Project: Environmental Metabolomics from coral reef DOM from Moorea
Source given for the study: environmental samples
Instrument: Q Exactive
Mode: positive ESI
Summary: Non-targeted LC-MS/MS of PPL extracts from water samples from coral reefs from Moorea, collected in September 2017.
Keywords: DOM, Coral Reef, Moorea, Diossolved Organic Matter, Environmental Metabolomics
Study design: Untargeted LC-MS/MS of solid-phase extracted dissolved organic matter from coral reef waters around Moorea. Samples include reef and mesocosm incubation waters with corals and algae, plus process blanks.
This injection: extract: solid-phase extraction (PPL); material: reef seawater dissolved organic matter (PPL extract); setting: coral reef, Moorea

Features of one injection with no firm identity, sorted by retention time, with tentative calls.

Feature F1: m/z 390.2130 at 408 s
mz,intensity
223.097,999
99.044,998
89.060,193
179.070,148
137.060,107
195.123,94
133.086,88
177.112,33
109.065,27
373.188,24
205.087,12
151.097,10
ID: The ion is C18H32NO8+. This ion alone may not settle the call.
Fragment ions: 89.060 C4H9O2+; 99.044 C5H7O2+; 137.060 C8H9O2+; 179.070 C10H11O3+; 195.123 C8H19O5+

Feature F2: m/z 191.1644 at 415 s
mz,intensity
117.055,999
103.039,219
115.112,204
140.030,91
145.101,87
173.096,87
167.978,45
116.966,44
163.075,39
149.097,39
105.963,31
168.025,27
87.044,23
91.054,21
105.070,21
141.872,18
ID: Tentative composition C10H23O3+. This ion alone may not settle the call. Much of the strong signal is not assigned to this ion.

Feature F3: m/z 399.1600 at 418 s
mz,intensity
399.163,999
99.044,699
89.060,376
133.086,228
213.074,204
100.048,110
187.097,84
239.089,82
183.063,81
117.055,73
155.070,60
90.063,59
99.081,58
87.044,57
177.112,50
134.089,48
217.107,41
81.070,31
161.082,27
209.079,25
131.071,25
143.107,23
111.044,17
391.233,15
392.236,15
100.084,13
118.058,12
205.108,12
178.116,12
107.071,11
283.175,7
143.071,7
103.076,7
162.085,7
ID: Low-mass fragments fit 155.070 C8H11O3+, 117.055 C5H9O3+, 99.081 C6H11O+, 99.044 C5H7O2+, 89.060 C4H9O2+, 87.044 C4H7O2+. Often a marker: 89.060 (polyethylene glycol unit); isomers are possible.

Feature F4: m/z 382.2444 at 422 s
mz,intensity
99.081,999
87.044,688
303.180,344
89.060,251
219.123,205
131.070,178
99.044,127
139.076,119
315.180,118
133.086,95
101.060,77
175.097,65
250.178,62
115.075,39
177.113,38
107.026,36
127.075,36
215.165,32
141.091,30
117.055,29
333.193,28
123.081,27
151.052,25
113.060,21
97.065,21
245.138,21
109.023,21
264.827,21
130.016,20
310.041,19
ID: Tentative composition C17H36NO8+.
Chance of each structure for C17H32O8 [M+NH4]+: COC(=O)CCOCCOCCOCCOCCC(=O)OC(C)(C)C (0.07); CC(C)(C)OC(=O)CCCOCCOCCOCCOCCC(=O)O (0.04); none of these (0.89)
Fragment ions: 87.044 C4H7O2+; 89.060 C4H9O2+; 99.044 C5H7O2+; 99.081 C6H11O+; 101.060 C5H9O2+; 131.070 C6H11O3+; 139.076 C8H11O2+; 175.097 C8H15O4+; 219.123 C10H19O5+; 303.180 C15H27O6+ (loss of C2H9NO2); 315.180 C16H27O6+ (loss of CH9NO2)

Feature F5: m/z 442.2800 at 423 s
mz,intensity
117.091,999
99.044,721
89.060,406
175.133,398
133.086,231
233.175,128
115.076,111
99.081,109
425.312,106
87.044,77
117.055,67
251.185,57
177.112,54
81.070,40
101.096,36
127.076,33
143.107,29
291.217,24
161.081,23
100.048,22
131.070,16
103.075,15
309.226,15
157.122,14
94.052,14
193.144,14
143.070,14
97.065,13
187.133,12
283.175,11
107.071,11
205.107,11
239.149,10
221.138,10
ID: Formula candidates: C23H40NO7+ 0.79. Under C23H40NO7+: main product ions: 251.185 C12H27O5+, 233.175 C12H25O4+, 175.133 C9H19O3+, 117.091 C6H13O2+, 117.055 C5H9O3+, 115.076 C6H11O2+, 99.081 C6H11O+, 99.044 C5H7O2+, 89.060 C4H9O2+, 87.044 C4H7O2+, 81.070 C6H9+.

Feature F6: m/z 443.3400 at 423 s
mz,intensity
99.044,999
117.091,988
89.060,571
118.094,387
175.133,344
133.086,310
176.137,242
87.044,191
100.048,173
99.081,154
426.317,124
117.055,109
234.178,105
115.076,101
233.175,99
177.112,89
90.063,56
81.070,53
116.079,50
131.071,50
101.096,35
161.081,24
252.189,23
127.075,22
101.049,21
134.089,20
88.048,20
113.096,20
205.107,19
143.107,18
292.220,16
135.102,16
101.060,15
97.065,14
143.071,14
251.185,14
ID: Tentative composition C21H48NO8+. The selected precursor is its M+1 isotope peak.

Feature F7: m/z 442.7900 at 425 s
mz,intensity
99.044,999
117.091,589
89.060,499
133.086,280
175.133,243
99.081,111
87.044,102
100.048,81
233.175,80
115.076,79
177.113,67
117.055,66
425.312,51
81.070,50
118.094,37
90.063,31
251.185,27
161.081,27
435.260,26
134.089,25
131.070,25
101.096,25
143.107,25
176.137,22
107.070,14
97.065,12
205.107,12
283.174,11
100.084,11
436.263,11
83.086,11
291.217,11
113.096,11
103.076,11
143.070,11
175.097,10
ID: Low-mass fragments fit 117.091 C6H13O2+, 117.055 C5H9O3+, 115.076 C6H11O2+, 99.081 C6H11O+, 99.044 C5H7O2+, 89.060 C4H9O2+, 87.044 C4H7O2+, 81.070 C6H9+. Often a marker: 89.060 (polyethylene glycol unit); isomers are possible.

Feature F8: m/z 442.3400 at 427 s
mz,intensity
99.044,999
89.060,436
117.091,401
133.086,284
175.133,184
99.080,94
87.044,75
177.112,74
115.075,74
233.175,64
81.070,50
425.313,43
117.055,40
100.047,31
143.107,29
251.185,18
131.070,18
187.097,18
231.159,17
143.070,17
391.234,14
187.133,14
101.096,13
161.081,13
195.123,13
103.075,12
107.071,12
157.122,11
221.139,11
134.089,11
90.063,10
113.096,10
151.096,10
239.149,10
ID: Tentatively PPG (7), CC(O)COC(C)COC(C)COC(C)COC(C)COC(C)COC(C)CO or a related isomer (C21H44O8, [M+NH4]+).
Fragment ions: 81.070 C6H9+; 87.044 C4H7O2+; 89.060 C4H9O2+; 99.044 C5H7O2+; 99.080 C6H11O+; 115.075 C6H11O2+; 117.091 C6H13O2+; 175.133 C9H19O3+; 233.175 C12H25O4+

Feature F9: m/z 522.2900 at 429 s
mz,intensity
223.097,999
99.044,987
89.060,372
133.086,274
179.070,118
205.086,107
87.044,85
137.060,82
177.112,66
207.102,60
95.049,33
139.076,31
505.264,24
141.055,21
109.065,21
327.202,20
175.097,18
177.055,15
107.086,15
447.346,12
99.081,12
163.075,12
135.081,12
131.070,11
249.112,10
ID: Tentative composition C22H45NNaO11+. This ion alone may not settle the call.
Fragment ions: 87.044 C4H7O2+; 89.060 C4H9O2+; 99.044 C5H7O2+; 137.060 C8H9O2+; 179.070 C10H11O3+; 205.086 C12H13O3+; 207.102 C12H15O3+; 223.097 C12H15O4+

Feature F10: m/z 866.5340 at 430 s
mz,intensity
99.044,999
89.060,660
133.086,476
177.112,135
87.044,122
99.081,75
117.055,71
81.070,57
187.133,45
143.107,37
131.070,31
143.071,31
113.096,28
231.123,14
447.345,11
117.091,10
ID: Likely formula C39H76O19 ([M+NH4]+, ion C39H80NO19+).
Fragment ions: 81.070 C6H9+; 87.044 C4H7O2+; 89.060 C4H9O2+; 99.044 C5H7O2+; 99.081 C6H11O+; 117.055 C5H9O3+; 187.133 C10H19O3+

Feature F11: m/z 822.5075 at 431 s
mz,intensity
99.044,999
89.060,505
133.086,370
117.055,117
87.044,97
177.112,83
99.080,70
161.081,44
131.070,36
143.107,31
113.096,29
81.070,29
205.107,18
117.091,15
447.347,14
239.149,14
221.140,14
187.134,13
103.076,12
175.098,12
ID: Likely formula C37H72O18 ([M+NH4]+, ion C37H76NO18+).
Fragment ions: 87.044 C4H7O2+; 89.060 C4H9O2+; 99.044 C5H7O2+; 99.080 C6H11O+; 117.055 C5H9O3+; 161.081 C7H13O4+

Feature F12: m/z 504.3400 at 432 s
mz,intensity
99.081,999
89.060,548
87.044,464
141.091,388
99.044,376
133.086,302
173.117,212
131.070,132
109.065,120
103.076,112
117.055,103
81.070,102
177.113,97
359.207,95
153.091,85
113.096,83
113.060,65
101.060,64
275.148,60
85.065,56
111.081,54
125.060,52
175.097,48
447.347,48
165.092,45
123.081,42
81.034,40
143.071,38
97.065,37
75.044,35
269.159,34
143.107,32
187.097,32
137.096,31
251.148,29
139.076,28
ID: Low-mass fragments fit 173.117 C9H17O3+, 153.091 C9H13O2+, 141.091 C8H13O2+, 131.070 C6H11O3+, 125.060 C7H9O2+, 117.055 C5H9O3+, 113.096 C7H13O+, 113.060 C6H9O2+, 111.081 C7H11O+, 109.065 C7H9O+, 103.076 C5H11O2+, 101.060 C5H9O2+, 99.081 C6H11O+, 99.044 C5H7O2+, 89.060 C4H9O2+, 87.044 C4H7O2+, 85.065 C5H9O+, 81.070 C6H9+. Often a marker: 89.060 (polyethylene glycol unit); isomers are possible.

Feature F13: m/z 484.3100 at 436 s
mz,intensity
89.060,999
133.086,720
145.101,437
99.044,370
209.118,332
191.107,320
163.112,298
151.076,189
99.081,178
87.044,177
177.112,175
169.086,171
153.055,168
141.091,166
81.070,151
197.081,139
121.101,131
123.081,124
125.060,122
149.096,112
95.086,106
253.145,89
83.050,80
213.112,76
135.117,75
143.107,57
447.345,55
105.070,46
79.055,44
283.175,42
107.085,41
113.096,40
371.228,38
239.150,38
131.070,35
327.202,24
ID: Likely formula C22H42O10 ([M+NH4]+, ion C22H46NO10+).
Fragment ions: 79.055 C6H7+; 81.070 C6H9+; 83.050 C5H7O+; 87.044 C4H7O2+; 89.060 C4H9O2+; 95.086 C7H11+; 99.044 C5H7O2+; 99.081 C6H11O+; 105.070 C8H9+; 107.085 C8H11+; 121.101 C9H13+; 123.081 C8H11O+; 125.060 C7H9O2+; 135.117 C10H15+; 141.091 C8H13O2+; 143.107 C8H15O2+; 145.101 C11H13+; 149.096 C10H13O+; 151.076 C9H11O2+; 153.055 C8H9O3+; 163.112 C11H15O+; 169.086 C9H13O3+; 191.107 C12H15O2+; 197.081 C10H13O4+; 209.118 C12H17O3+; 213.112 C11H17O4+; 283.175 C12H27O7+

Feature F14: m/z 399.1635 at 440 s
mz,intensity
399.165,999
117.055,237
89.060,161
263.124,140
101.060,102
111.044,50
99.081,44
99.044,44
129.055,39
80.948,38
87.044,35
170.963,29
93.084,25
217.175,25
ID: Tentative composition C17H28NaO9+. This scan alone may not settle the call.
Fragment ions: 87.044 C4H7O2+; 89.060 C4H9O2+; 99.044 C5H7O2+; 99.081 C6H11O+; 101.060 C5H9O2+; 111.044 C6H7O2+; 117.055 C5H9O3+; 129.055 C6H9O3+; 399.165 C17H28NaO9+ precursor

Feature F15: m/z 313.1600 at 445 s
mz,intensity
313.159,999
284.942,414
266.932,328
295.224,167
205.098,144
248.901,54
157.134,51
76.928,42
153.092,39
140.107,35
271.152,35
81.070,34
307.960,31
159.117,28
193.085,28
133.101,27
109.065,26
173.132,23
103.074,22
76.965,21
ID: Low-mass fragments fit 173.132 C13H17+, 159.117 C12H15+, 157.134 C8H17N2O+, 153.092 C9H13O2+, 140.107 C8H14NO+, 109.065 C7H9O+, 81.070 C6H9+.

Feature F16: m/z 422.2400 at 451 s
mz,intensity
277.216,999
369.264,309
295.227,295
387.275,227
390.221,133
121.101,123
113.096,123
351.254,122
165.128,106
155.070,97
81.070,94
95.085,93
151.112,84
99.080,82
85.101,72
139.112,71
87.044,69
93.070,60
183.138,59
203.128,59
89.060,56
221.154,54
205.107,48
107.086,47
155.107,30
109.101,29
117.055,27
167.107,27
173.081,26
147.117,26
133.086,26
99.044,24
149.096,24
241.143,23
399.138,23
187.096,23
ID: Low-mass fragments fit 165.128 C11H17O+, 155.070 C8H11O3+, 151.112 C10H15O+, 139.112 C9H15O+, 121.101 C9H13+, 113.096 C7H13O+, 99.080 C6H11O+, 95.085 C7H11+, 93.070 C7H9+, 89.060 C4H9O2+, 87.044 C4H7O2+, 85.101 C6H13+, 81.070 C6H9+.
